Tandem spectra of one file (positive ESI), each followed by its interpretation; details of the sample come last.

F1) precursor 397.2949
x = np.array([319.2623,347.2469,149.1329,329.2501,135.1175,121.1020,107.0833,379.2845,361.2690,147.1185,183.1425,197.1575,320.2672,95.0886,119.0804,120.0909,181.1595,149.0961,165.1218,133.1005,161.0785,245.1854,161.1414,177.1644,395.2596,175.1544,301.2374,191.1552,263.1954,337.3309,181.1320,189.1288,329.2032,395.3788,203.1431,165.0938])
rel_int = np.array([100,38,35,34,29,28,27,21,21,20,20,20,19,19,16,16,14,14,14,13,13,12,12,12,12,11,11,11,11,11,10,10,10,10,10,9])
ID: Fragments: 379.2845 C23H39O4+, 319.2623 C21H35O2+, 181.1595 C12H21O+, 149.1329 C11H17+, 135.1175 C10H15+, 121.1020 C9H13+. Ion formula probably C23H41O5+. Retention time: 5.9 min.

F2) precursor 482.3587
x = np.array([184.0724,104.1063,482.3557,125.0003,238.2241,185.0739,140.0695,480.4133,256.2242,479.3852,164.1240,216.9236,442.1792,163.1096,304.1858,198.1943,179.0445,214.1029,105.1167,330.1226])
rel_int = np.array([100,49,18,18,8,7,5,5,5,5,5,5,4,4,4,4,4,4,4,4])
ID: Likely formula C24H52NO6P ([M+H]+, ion C24H53NO6P+). Class: Glycerophospholipids. This scan alone may not settle the call. Retention time: 6.0 min.

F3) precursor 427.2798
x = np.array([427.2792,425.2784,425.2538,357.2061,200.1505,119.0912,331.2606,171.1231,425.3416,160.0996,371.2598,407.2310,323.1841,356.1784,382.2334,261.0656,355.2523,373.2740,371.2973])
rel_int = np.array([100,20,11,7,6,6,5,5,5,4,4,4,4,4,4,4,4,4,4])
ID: Ion formula probably C25H40NaO4+. This ion alone may not settle the call. Retention time: 6.1 min.

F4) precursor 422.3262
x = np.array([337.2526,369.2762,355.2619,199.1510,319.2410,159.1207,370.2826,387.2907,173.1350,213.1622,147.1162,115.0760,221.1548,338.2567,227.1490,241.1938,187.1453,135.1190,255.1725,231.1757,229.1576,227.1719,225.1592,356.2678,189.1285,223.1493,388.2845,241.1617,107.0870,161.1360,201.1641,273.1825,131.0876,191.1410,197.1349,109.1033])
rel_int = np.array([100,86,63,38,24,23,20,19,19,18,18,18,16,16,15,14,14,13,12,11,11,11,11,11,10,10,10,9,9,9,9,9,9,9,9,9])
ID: Likely formula C25H40O4 ([M+NH4]+, ion C25H44NO4+). Retention time: 6.1 min.
Possible structures for C25H40O4 [M+NH4]+ (probability): 7b-Hydroxy-3-oxo-5b-cholan-24-oate, COC(=O)CCC(C)C1CCC2C3C(O)CC4CC(=O)CCC4(C)C3CCC12C: 0.21; COC(=O)CCC(C)C1CCC2C3CCC4CC(O)CCC4(C)C34OC4CC12C: 0.06; COC(=O)CCC(C)C1CCC2C3CCC4CC(O)CCC4(C)C3C3OC3C12C: 0.05; COC(=O)CCC(C)C1CCC2C3CC(=O)C4CC(O)CCC4(C)C3CCC12C: 0.03; other: 0.65

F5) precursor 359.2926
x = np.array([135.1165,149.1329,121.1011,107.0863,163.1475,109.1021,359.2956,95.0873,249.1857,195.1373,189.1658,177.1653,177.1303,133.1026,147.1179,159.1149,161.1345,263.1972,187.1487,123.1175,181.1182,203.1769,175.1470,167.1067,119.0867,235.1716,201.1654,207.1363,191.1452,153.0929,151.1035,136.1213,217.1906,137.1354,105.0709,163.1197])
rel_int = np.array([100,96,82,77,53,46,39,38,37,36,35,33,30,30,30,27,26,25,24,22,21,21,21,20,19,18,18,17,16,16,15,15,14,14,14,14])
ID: Tentatively Lithocholic acid, CC(CCC(=O)O)C1CCC2C3CCC4CC(O)CCC4(C)C3CCC12C (C24H40O3, [M+H-H2O]+). Class: Steroids and steroid derivatives. Retention time: 6.4 min.
Possible structures for C24H40O3 [M+H-H2O]+ (probability): Lithocholic acid, CC(CCC(=O)O)C1CCC2C3CCC4CC(O)CCC4(C)C3CCC12C: 0.58; CC(CCC(=O)O)C1CCC2C3CCC4CCCC(O)C4(C)C3CCC12C: 0.04; 7alpha-Hydroxy-5beta-cholan-24-oic Acid, CC(CCC(=O)O)C1CCC2C3C(O)CC4CCCCC4(C)C3CCC12C: 0.03; other: 0.35

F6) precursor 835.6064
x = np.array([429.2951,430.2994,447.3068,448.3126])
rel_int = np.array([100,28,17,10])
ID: Ion formula probably C50H84NaO8+. Class: Steroids and steroid derivatives. Retention time: 6.5 min.

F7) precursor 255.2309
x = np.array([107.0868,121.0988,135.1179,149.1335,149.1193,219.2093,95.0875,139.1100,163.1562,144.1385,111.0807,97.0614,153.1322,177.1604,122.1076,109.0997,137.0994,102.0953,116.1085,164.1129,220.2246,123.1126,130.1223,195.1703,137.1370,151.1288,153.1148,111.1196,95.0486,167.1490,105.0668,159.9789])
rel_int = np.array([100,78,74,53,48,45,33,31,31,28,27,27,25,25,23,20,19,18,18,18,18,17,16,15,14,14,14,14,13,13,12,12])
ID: Fragment formulas: 219.2093 C16H27+, 135.1179 C10H15+, 111.0807 C7H11O+, 107.0868 C8H11+. Ion formula C16H31O2+; adduct and structure open. Some main peaks are unassigned, so the spectrum may be mixed. Retention time: 7.1 min.

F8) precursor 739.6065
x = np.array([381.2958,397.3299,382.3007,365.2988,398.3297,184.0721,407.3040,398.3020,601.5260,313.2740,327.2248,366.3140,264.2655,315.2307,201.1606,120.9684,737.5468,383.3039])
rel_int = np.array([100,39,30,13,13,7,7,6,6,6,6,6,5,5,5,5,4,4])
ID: Ion formula C42H84NaO8+; adduct and structure open. This scan alone may not settle the call. Retention time: 7.7 min.

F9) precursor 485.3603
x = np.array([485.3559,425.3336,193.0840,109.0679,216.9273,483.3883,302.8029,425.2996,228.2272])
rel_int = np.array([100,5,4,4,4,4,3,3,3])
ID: Ion formula probably C29H50NaO4+. This ion alone may not settle the call. Retention time: 8.4 min.

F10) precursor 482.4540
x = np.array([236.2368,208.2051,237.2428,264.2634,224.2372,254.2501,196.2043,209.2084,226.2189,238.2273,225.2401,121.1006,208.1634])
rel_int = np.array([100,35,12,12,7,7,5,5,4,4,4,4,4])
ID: Fragments: 236.2368 C16H30N+, 208.2051 C14H26N+. Probably Cer 30:1;O2, C30H59NO3, as [M+H]+. Retention time: 8.5 min.

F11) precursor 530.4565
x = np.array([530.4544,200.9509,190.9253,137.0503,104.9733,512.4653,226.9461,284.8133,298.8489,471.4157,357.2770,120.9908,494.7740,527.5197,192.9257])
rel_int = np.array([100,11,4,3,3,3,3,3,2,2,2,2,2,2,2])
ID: Ion formula C32H61NNaO3+; adduct and structure open. This ion alone may not settle the call. Retention time: 8.6 min.

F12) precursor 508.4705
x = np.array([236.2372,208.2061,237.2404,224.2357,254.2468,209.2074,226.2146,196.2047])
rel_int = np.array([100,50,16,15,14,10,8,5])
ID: Peaks explained: 236.2372 C16H30N+, 208.2061 C14H26N+. A weak lead: Cer 32:2;O2, C32H61NO3, [M+H]+. Retention time: 8.6 min.

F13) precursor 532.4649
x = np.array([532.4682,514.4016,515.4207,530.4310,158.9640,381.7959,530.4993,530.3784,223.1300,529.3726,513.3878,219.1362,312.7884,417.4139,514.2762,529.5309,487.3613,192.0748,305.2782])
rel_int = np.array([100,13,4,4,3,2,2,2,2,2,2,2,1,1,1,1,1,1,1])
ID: Ion formula C32H63NNaO3+; adduct and structure open. This ion alone may not settle the call. Retention time: 8.9 min.

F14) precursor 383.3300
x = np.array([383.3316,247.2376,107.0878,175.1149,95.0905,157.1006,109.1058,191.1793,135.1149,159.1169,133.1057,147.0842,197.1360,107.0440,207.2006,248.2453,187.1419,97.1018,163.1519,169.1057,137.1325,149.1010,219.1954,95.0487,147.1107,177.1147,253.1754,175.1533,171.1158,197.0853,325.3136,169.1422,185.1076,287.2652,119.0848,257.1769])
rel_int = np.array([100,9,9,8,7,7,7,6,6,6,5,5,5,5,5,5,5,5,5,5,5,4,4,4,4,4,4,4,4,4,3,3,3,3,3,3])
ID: Peaks explained: 191.1793 C14H23+, 157.1006 C12H13+. Ion formula probably C27H43O+. Retention time: 9.1 min.

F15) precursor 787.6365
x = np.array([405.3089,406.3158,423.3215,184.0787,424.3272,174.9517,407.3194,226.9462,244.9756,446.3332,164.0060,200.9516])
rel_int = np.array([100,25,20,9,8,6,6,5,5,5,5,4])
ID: Ion formula probably C54H84NaO2+. This scan alone may not settle the call. Retention time: 9.1 min.

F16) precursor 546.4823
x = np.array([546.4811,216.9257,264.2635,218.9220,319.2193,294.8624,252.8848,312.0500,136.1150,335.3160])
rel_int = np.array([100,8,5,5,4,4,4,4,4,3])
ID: Ion formula probably C33H65NNaO3+. This scan alone may not settle the call. Retention time: 9.1 min.

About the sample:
Source given for the study: animalia
Instrument: maXis
Preparation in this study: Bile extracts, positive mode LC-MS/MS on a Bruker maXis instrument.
Sample metadata: method: positive mode LC-MS/MS, maXis; material: intestine
Data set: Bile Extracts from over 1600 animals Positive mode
